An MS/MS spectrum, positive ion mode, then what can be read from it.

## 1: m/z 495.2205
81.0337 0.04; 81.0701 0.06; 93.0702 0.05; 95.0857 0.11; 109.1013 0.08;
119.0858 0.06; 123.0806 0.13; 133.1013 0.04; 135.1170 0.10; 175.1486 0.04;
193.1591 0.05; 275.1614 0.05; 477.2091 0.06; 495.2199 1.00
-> Neutral losses: H2O to 477.2091. Formula candidates: C23H36NaO10+, score 0.72; C20H35N2O12+, score 0.13. Top candidate: [M+Na]+ of C23H36O10. Under C23H36NaO10+: main product ions: 477.2091 C23H34NaO9+, 275.1614 C15H24NaO3+, 193.1591 C13H21O+, 175.1486 C13H19+, 135.1170 C10H15+, 133.1013 C10H13+, 123.0806 C8H11O+, 119.0858 C9H11+, 109.1013 C8H13+, 95.0857 C7H11+, 93.0702 C7H9+, 81.0701 C6H9+, 81.0337 C5H5O+. Observed at 10.4 min.

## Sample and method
Species named by the depositors: Solanum lycopersicum
Mass spectrometer: Q Exactive
Extract: methanol-water (1:1)
Method: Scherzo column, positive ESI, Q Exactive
Material: soil
Dataset: Tomato Endophyte Positive Mode
Tags: Tomato, Endophyte
